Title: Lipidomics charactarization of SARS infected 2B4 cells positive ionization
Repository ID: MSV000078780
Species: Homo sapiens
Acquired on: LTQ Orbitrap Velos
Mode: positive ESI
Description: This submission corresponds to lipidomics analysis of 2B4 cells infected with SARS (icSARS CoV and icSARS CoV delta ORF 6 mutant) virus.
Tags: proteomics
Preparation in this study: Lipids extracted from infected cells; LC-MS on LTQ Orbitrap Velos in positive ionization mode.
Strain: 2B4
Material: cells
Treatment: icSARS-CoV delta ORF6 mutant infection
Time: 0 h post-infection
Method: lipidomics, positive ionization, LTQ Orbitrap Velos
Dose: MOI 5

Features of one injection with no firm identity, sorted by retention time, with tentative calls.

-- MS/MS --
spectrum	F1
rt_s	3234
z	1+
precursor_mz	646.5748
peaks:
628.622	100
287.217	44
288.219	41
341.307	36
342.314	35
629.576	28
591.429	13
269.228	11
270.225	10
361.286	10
Ion formula probably C41H76NO4+. A better scan would help confirm this. Much of the strong signal is not assigned to this ion.

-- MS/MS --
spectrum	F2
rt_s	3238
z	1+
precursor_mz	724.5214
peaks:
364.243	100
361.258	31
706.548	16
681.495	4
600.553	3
Ion formula probably C41H75NO7P+. A better scan would help confirm this.

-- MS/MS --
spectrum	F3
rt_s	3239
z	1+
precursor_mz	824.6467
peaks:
184.037	100 <C11H6NO2+>
683.648	12
Ion C48H91NO7P+, likely [M+H]+ of C48H90NO7P; structure open. A better scan would help confirm this.

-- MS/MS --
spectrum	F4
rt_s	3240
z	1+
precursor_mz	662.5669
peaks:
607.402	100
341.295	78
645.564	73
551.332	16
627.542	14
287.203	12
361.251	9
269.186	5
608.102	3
Ion formula probably C41H76NO5+.

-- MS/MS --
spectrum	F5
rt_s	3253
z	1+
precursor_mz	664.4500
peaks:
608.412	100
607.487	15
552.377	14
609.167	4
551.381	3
Ion formula probably C42H64O4P+. What was isolated is the M+1 isotope of that ion.

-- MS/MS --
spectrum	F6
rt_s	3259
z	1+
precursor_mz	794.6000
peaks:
184.029	100
653.595	66 <C41H82O3P+ (loss of C5H3NO4)>
613.662	28 <C44H85+ (loss of C2NO7P)>
406.302	22
735.565	21 <C44H80O6P+ (loss of C2H5NO)>
614.665	14
264.228	11
631.670	8
389.307	8
265.234	8
Ion formula probably C46H85NO7P+.

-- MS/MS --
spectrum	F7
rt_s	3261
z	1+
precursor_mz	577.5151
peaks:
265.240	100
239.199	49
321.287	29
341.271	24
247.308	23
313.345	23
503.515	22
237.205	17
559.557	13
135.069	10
Composition C37H69O4+; not identified further. A better scan would help confirm this.

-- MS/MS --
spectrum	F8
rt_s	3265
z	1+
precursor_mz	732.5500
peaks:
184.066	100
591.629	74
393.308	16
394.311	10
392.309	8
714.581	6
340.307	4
Ion formula probably C40H79NO8P+. A better scan would help confirm this.

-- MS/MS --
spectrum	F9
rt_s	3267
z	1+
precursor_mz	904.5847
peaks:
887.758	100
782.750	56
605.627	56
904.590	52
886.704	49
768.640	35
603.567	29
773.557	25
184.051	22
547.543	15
Ion formula probably C47H87NO13P+.

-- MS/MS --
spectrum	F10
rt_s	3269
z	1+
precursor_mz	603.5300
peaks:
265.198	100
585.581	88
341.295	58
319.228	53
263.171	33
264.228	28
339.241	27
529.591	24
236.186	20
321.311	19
Composition C39H71O4+; not identified further. A better scan would help confirm this. Much of the strong signal is not assigned to this ion.

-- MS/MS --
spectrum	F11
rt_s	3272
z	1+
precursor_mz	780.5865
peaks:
420.309	100 <C25H42NO4+>
392.280	47
361.254	20
762.611	20
639.601	19 <C44H79O2+ (loss of CH4NO5P)>
389.284	19
721.492	7
184.012	4
393.287	4
Ion formula probably C45H83NO7P+.

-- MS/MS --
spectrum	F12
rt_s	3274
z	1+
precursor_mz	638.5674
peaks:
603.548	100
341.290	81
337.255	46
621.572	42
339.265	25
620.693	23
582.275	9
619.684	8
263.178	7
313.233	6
Composition C39H76NO5+; not identified further. A better scan would help confirm this.

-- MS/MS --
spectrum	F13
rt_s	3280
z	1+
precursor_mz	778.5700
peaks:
392.290	100 <C20H43NO4P+>
387.279	41
760.609	18
637.600	16
390.280	7
654.644	6
393.257	6
735.563	6 <C44H80O6P+ (loss of HNCO)>
418.304	6 <C22H45NO4P+>
184.019	4
Composition C45H81NO7P+; not identified further. A better scan would help confirm this.

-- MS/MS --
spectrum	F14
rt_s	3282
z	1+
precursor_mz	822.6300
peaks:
184.026	100 <C8H9O3P+•>
681.614	67 <C46H81O3+ (loss of C2H8NO4P)>
763.605	54
642.654	38
779.612	20 <C46H86NO6P+•>
660.610	17
764.593	6 <C45H83NO6P+ (loss of C3H6O)>
637.577	6
551.594	5
549.491	5
Ion C48H89NO7P+, likely [M+H]+ of C48H88NO7P; structure open.

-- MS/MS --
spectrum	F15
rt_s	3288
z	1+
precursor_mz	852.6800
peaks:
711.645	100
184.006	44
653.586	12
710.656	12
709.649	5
Ion formula probably C50H95NO7P+. A better scan would help confirm this.

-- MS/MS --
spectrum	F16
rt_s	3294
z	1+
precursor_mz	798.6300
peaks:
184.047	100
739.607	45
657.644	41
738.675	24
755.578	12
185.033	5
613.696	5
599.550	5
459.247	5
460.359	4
Ion formula probably C46H89NO7P+. A better scan would help confirm this.

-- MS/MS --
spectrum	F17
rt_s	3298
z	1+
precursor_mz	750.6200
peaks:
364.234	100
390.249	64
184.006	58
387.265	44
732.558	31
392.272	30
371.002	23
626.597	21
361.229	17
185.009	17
Ion formula probably C45H84NO7+. A better scan would help confirm this.

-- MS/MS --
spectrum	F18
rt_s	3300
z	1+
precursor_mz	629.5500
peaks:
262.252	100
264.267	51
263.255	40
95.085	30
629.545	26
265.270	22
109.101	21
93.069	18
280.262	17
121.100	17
Fragments with one fitting formula: 121.100 C9H13+, 109.101 C8H13+, 95.085 C7H11+, 93.069 C7H9+. Formula: undetermined. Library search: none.

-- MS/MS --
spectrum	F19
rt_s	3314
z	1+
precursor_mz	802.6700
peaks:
640.654	100 <C41H86NO3+ (loss of C5H6O6)>
184.025	30
661.651	20
759.575	6
603.567	5
185.006	4 <C7H5O6+>
Ion formula probably C46H92NO9+.

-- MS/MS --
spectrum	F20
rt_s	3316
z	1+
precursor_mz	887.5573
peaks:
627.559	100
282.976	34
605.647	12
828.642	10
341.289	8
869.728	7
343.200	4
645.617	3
Ion C45H85NaO13P+, likely [M+Na]+ of C45H85O13P; structure open. A better scan would help confirm this.

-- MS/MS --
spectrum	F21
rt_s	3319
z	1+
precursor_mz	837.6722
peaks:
778.652	100
652.580	18
779.616	11
777.712	8
184.005	6
654.645	5 <C43H85NNaO+ (loss of C4H10NO5P)>
Probably SM 42:1;O2, C47H95N2O6P, as [M+Na]+. A better scan would help confirm this.

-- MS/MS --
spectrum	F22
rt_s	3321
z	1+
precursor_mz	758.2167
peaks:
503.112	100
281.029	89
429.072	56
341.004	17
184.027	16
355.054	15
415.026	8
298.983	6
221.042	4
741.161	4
Likely siloxane background ion. A better scan would help confirm this.

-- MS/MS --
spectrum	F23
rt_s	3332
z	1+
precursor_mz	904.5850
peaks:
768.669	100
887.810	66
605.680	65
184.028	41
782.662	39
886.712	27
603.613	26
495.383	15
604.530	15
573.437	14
Ion formula probably C47H87NO13P+.

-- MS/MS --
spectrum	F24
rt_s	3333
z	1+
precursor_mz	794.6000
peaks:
184.027	100 <C8H9O3P+•>
653.587	76
434.336	44 <C23H49NO4P+>
735.542	30
361.251	7 <C26H33O+>
776.654	6
614.655	5 <C43H84N+ (loss of C3HO7P)>
632.653	3
616.703	3
406.317	3
Ion formula probably C46H85NO7P+.

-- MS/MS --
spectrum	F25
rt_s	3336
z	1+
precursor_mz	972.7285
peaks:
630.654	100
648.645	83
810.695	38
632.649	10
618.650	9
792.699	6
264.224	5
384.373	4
Composition C54H102NO13+; not identified further. A better scan would help confirm this.

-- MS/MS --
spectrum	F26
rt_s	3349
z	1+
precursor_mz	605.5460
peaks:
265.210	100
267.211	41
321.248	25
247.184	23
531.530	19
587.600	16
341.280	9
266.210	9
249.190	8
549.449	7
Composition C39H73O4+; not identified further. A better scan would help confirm this.

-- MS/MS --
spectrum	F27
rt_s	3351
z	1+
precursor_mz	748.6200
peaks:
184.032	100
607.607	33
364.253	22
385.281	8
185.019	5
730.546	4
Ion formula probably C42H87NO7P+. A better scan would help confirm this.

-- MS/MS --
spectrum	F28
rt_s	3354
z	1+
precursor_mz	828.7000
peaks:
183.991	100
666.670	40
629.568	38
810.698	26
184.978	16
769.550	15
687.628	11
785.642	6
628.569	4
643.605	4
Ion formula probably C52H94NO6+. Much of the strong signal is not assigned to this ion.

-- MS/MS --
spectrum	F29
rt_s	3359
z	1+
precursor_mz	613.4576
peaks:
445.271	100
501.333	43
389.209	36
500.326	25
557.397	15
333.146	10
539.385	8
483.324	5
Neutral losses: C4H8 to 557.397. Candidate ion formulas, none certain: C42H61O3+ (score 0.59, explains 78%). Top candidate: [M+H]+ of C42H60O3. Assuming C42H61O3+: main product ions: 557.397 C38H53O3+, 539.385 C38H51O2+, 501.333 C34H45O3+, 483.324 C34H43O2+, 445.271 C30H37O3+, 389.209 C26H29O3+, 333.146 C22H21O3+. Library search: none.

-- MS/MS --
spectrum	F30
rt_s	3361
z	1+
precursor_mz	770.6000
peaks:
629.570	100
183.996	97 <CH8NNaO6P+>
711.544	53
392.270	20
727.533	10
752.620	8
379.284	6
628.626	5
378.269	5
627.600	5 <C41H80NaO2+ (loss of CH6NO5P)>
A weak lead: PE O-37:0, C42H86NO7P, [M+Na]+. Another ion of the same compound would help confirm this.

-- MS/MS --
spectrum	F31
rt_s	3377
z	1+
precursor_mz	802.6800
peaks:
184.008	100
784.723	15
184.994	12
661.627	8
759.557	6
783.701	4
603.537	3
Ion formula probably C46H94N2O6P+. What was isolated is the M+1 isotope of that ion.

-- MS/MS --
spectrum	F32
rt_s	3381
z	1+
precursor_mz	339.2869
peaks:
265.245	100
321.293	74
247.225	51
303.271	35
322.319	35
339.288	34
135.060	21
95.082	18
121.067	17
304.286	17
Ion formula probably C21H39O3+. Much of the strong signal is not assigned to this ion.

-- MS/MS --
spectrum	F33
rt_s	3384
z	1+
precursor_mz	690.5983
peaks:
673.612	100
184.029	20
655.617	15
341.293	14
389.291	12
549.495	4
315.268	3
Ion formula probably C43H80NO5+. A better scan would help confirm this. Much of the strong signal is not assigned to this ion.

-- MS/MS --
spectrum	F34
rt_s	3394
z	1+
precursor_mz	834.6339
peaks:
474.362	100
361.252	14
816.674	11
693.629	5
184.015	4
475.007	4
Ion formula probably C49H89NO7P+. A better scan would help confirm this.
